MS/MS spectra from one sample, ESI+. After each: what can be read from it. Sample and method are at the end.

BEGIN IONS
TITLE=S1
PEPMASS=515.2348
237.0964 23
238.1026 92 C16H13FN+
239.1075 25
276.1191 29
280.1525 35
306.1274 25
320.1464 208
321.1494 31
337.1508 22
338.1563 637
339.1595 133
346.1246 41 C22H17FNO2+ loss of C9H15NO2
380.2030 999
381.2057 242
382.2111 32
406.1811 311
407.1871 93
427.2162 21
447.2460 38
465.2516 25
515.2354 54 C31H32FN2O4+ precursor
END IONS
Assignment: Likely formula C31H31FN2O4 ([M+H]+, ion C31H32FN2O4+). RT 339 s.
Candidates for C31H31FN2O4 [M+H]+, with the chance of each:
  0.16 CC(C)c1c(C(=O)Nc2ccc(O)cc2)c(-c2ccccc2)c(-c2ccc(F)cc2)n1CCCCC(=O)O (in silico)
  0.84 other

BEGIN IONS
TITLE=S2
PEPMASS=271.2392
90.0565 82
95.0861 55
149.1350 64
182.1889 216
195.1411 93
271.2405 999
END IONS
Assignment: Ion formula probably C15H31N2O2+. This scan alone may not settle the call. RT 296 s.

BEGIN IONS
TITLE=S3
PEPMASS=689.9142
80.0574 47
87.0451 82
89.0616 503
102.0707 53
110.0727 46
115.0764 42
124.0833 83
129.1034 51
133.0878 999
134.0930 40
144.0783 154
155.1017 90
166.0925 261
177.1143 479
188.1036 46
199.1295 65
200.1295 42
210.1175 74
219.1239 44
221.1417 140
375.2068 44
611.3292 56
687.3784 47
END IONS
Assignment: Small ions: 89.0616 C4H9O2+, 87.0451 C4H7O2+. No confident formula. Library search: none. RT 255 s.

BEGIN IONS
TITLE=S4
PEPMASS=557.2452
249.0944 26
250.1033 329 C17H13FN+
251.1071 69
276.0832 54
276.1174 271
277.1251 56
292.1501 425 C20H19FN+
293.1532 71
302.1013 46
318.1277 85
318.1652 98
319.1677 26
362.1558 119
363.1649 40
379.1606 35
380.1658 375
381.1690 96
382.1748 23
404.2042 38
406.1455 31
422.2132 999
423.2160 332
424.2195 53
430.1829 58
448.1929 390
449.1948 124
555.2289 27
557.2441 63 C33H34FN2O5+ precursor
END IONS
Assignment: [M+H]+ of C33H33FN2O5; a weak lead is O-Hydroxyatorvastatin lactone, CC(C)c1c(C(=O)Nc2ccccc2O)c(-c2ccccc2)c(-c2ccc(F)cc2)n1CCC1CC(O)CC(=O)O1 or something close to it. Likely class: Pyrroles. RT 317 s.
Candidates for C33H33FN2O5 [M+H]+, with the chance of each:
  0.15 O-Hydroxyatorvastatin lactone, CC(C)c1c(C(=O)Nc2ccccc2O)c(-c2ccccc2)c(-c2ccc(F)cc2)n1CCC1CC(O)CC(=O)O1
  0.09 P-Hydroxyatorvastatin lactone, CC(C)c1c(C(=O)Nc2ccc(O)cc2)c(-c2ccccc2)c(-c2ccc(F)cc2)n1CCC1CC(O)CC(=O)O1
  0.76 other

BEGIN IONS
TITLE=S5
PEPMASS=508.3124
77.0403 25
89.0618 218 C4H9O2+ (*CCOCCO)
90.0648 26
91.0560 112 C7H7+
93.0715 182 C7H9+
103.0569 26
110.0727 23
119.0523 28
121.0659 999 C8H9O+ (*CCOc1ccccc1)
122.0687 82
129.1049 34
131.0719 25
133.0873 246
135.0894 25
147.0813 77 C10H11O+
165.0926 594 C10H13O2+ (*CCOCCOc1ccccc1)
166.0942 101
177.1127 111 C8H17O4+ (*CCOCCOCCOCCO)
193.1210 23
209.1176 137 C12H17O3+ (*CCOCCOCCOc1ccccc1)
210.1236 24
491.2803 43
END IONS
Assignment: Likely OCCOCCOCCOCCOCCOCCOCCOCCOCCOc1ccccc1 (C24H42O10, [M+NH4]+). Likely class: Phenol ethers. RT 266 s.
Candidates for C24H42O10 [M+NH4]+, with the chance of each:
  0.75 OCCOCCOCCOCCOCCOCCOCCOCCOCCOc1ccccc1
  0.25 other

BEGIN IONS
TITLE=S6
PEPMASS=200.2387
116.1435 197 C7H18N+ loss of C6H12
140.9602 39
200.2383 999 C13H30N+ precursor
END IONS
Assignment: Ion formula C13H30N+; adduct and structure open. Likely class: Organonitrogen compounds. RT 274 s.

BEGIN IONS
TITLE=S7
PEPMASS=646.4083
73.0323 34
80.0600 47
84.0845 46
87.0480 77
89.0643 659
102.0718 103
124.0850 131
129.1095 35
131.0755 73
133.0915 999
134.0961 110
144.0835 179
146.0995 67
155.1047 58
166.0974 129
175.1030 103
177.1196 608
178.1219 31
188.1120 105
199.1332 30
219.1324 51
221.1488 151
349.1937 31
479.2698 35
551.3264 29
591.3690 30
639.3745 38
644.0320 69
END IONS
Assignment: Ion formula probably C29H60NO14+. This spectrum alone may not be enough to confirm it. Some main peaks are unassigned, so the spectrum may be mixed. RT 252 s.

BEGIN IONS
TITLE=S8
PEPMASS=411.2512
107.0888 36
119.0875 76 C9H11+
135.0823 27 C9H11O+
149.1346 23 C11H17+
177.1245 16 C10H18NaO+
309.2618 16 C23H33+ loss of CH3NaO4
411.2506 999 C24H36NaO4+ precursor
END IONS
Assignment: [M+Na]+ of C24H36O4; best candidate, uncertain: 3,12-Diketocholanic acid, CC(CCC(=O)O)C1CCC2C3CCC4CC(=O)CCC4(C)C3CC(=O)C12C. This scan alone may not settle the call. RT 341 s.
Candidates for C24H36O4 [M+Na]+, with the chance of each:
  0.52 3,12-Diketocholanic acid, CC(CCC(=O)O)C1CCC2C3CCC4CC(=O)CCC4(C)C3CC(=O)C12C
  0.09 3,7-Diketocholanic acid, CC(CCC(=O)O)C1CCC2C3C(=O)CC4CC(=O)CCC4(C)C3CCC12C
  0.07 3,6-Diketocholanic acid, CC(CCC(=O)O)C1CCC2C3CC(=O)C4CC(=O)CCC4(C)C3CCC12C
  0.32 other

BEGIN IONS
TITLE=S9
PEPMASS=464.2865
89.0614 211 C4H9O2+
91.0564 83 C7H7+
93.0715 70 C7H9+
94.0743 30
103.0565 51 C8H7+
119.0544 30
119.0844 30
121.0658 999 C8H9O+
122.0703 94
133.0870 143
147.0800 72 C10H11O+
163.1180 30
165.0913 263 C10H13O2+
166.0940 55
177.1112 64
209.1196 41 C12H17O3+
447.2617 36
END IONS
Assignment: [M+NH4]+ of C22H38O9; best candidate, uncertain: OCCOCCOCCOCCOCCOCCOCCOCCOc1ccccc1. Likely class: Phenol ethers. RT 263 s.
Candidates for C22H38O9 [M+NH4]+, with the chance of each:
  0.67 OCCOCCOCCOCCOCCOCCOCCOCCOc1ccccc1
  0.33 other

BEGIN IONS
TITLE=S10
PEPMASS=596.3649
89.0613 248 C4H9O2+ (*CCOCCO)
93.0722 94 C7H9+
103.0560 45 C8H7+
121.0665 999 C8H9O+ (*CCOc1ccccc1)
122.0702 121
128.9542 29
133.0869 384
134.0902 27
147.0807 138 C10H11O+
149.0965 54 C10H13O+
163.0748 30
165.0919 532 C10H13O2+ (*CCOCCOc1ccccc1)
166.0973 53
177.1122 153 C8H17O4+ (*CCOCCOCCOCCO)
209.1178 195 C12H17O3+ (*CCOCCOCCOc1ccccc1)
265.1675 25
345.1908 62 C17H29O7+
579.3378 73 C28H51O12+ loss of NH3
596.3680 59 C28H54NO12+ precursor
END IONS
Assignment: Likely OCCOCCOCCOCCOCCOCCOCCOCCOCCOCCOCCOc1ccccc1 (C28H50O12, [M+NH4]+). Likely class: Phenol ethers. RT 273 s.
Candidates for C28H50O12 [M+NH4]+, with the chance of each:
  0.75 OCCOCCOCCOCCOCCOCCOCCOCCOCCOCCOCCOc1ccccc1
  0.25 other

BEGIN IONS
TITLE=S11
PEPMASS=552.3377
89.0606 173 C4H9O2+ (*CCOCCO)
93.0713 84 C7H9+
103.0574 49
119.0877 31
121.0663 999 C8H9O+ (*CCOc1ccccc1)
122.0696 73
129.0721 23
131.0719 21
133.0871 308
134.0901 23
147.0820 63 C10H11O+
148.0869 23
149.0973 26
165.0927 425 C10H13O2+ (*CCOCCOc1ccccc1)
166.0952 53
177.1137 103 C8H17O4+ (*CCOCCOCCOCCO)
193.1220 25
209.1187 141 C12H17O3+ (*CCOCCOCCOc1ccccc1)
403.2237 23
535.3110 80 C26H47O11+ loss of NH3
536.3168 34
END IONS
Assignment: Likely OCCOCCOCCOCCOCCOCCOCCOCCOCCOCCOc1ccccc1 (C26H46O11, [M+NH4]+). Likely class: Phenol ethers. RT 269 s.
Candidates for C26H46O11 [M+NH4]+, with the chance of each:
  0.73 OCCOCCOCCOCCOCCOCCOCCOCCOCCOCCOc1ccccc1
  0.27 other

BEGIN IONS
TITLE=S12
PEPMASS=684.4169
87.0451 42 C4H7O2+
89.0620 203 C4H9O2+
93.0721 39
119.0514 40 C8H7O+
121.0653 999 C8H9O+
122.0681 108
129.1042 108
133.0865 413
147.0820 137 C10H11O+
165.0913 556 C10H13O2+
166.0972 64
173.0975 40 C12H13O+
177.1127 171 C8H17O4+
209.1160 165
210.1224 66
211.1304 48
221.1411 84 C10H21O5+
341.1993 55 C18H29O6+
667.3865 98
668.3885 43
684.4144 126 C32H62NO14+ precursor
END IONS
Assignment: [M+NH4]+ of C32H58O14; best candidate, uncertain: OCCOCCOCCOCCOCCOCCOCCOCCOCCOCCOCCOCCOCCOc1ccccc1. Likely class: Phenol ethers. RT 278 s.
Candidates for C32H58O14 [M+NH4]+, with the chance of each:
  0.58 OCCOCCOCCOCCOCCOCCOCCOCCOCCOCCOCCOCCOCCOc1ccccc1
  0.42 other

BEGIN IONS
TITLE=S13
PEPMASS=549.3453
121.0666 51 C8H9O+
165.0923 30
166.0898 21
257.1659 28
299.1764 714
300.1842 999
301.1892 361
302.1886 61
422.2458 26
423.2509 30
424.2597 418 C25H34N3O3+ loss of C7H11NO
425.2677 309 C27H37O4+ loss of C5H8N4
426.2736 267
427.2787 100
547.3278 61
549.3435 562 C32H45N4O4+ precursor
END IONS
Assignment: Likely formula C32H44N4O4 ([M+H]+, ion C32H45N4O4+). Likely class: Tetrapyrroles and derivatives. This scan alone may not settle the call. RT 273 s.

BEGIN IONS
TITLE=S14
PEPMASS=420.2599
89.0610 130 C4H9O2+ (*CCOCCO)
93.0707 222 C7H9+
121.0660 999 C8H9O+ (*CCOc1ccccc1)
122.0697 89
133.0872 107
149.0986 41 C10H13O+
163.0774 34
165.0924 294 C10H13O2+ (*CCOCCOc1ccccc1)
166.0951 40
209.1192 76 C12H17O3+ (*CCOCCOCCOc1ccccc1)
END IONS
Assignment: Likely OCCOCCOCCOCCOCCOCCOCCOc1ccccc1 (C20H34O8, [M+NH4]+). Likely class: Phenol ethers. RT 258 s.
Candidates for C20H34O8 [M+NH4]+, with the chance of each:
  0.76 OCCOCCOCCOCCOCCOCCOCCOc1ccccc1
  0.24 other

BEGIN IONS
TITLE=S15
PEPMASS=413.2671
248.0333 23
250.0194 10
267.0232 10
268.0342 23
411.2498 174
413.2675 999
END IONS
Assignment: Ion formula probably C24H38NaO4+. This scan alone may not settle the call. RT 339 s.

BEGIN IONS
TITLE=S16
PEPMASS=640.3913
87.0463 60 C4H7O2+
89.0620 227 C4H9O2+ (*CCOCCO)
104.0533 37
121.0656 999 C8H9O+ (*CCOc1ccccc1)
122.0705 120
133.0870 496
136.0770 62
147.0834 74
149.0982 68 C10H13O+
165.0931 711 C10H13O2+ (*CCOCCOc1ccccc1)
166.0957 145
175.0988 43 C8H15O4+
177.1127 242 C8H17O4+ (*CCOCCOCCOCCO)
209.1177 198 C12H17O3+ (*CCOCCOCCOc1ccccc1)
623.3602 107
624.3674 44 C29H54NO13+ loss of CH4
640.3918 62 C30H58NO13+ precursor
END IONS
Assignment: Likely OCCOCCOCCOCCOCCOCCOCCOCCOCCOCCOCCOCCOc1ccccc1 (C30H54O13, [M+NH4]+). Likely class: Phenol ethers. RT 276 s.
Candidates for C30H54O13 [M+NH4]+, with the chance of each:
  0.75 OCCOCCOCCOCCOCCOCCOCCOCCOCCOCCOCCOCCOc1ccccc1
  0.25 other

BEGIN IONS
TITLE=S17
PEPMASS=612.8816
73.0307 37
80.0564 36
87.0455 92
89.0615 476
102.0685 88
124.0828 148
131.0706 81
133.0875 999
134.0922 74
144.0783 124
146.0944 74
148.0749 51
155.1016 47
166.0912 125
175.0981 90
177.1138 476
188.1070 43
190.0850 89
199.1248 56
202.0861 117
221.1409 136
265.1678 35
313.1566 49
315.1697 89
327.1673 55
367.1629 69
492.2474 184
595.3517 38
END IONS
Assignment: Small ions: 89.0615 C4H9O2+, 87.0455 C4H7O2+. No confident formula. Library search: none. RT 249 s.

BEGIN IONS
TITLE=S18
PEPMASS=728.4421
87.0466 53
89.0606 242 C4H9O2+
93.0711 52 C7H9+
121.0667 999 C8H9O+
131.0735 90
133.0882 571
136.0794 64
147.0815 160 C10H11O+
165.0927 395 C10H13O2+
177.1128 199 C8H17O4+
209.1170 225 C12H17O3+
711.4109 135
712.4212 93 C33H62NO15+ loss of CH4
728.4410 159 C34H66NO15+ precursor
END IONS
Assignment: [M+NH4]+ of C34H62O15; best candidate, uncertain: OCCOCCOCCOCCOCCOCCOCCOCCOCCOCCOCCOCCOCCOCCOc1ccccc1. Likely class: Phenol ethers. RT 281 s.
Candidates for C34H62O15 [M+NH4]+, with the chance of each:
  0.62 OCCOCCOCCOCCOCCOCCOCCOCCOCCOCCOCCOCCOCCOCCOc1ccccc1
  0.38 other

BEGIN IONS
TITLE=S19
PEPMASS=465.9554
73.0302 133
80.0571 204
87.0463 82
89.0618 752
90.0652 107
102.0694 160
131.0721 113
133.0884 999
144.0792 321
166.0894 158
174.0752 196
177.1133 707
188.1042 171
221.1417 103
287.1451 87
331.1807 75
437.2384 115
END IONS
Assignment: Small ions: 89.0618 C4H9O2+, 87.0463 C4H7O2+, 73.0302 C3H5O2+. No confident formula. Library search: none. RT 255 s.

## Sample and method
Organism or sample type: Homo sapiens
Acquired on: maXis
Preparation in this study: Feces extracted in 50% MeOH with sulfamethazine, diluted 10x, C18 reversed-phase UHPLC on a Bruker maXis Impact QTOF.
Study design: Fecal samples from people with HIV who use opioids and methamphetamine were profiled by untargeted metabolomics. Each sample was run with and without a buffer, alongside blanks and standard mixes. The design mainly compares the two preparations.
Run details: material: feces; method: C18 RP-UHPLC, Bruker maXis Impact; clinical group: HIV infection with opioid and methamphetamine addiction; treatment: with buffer; extract: 50% methanol
Data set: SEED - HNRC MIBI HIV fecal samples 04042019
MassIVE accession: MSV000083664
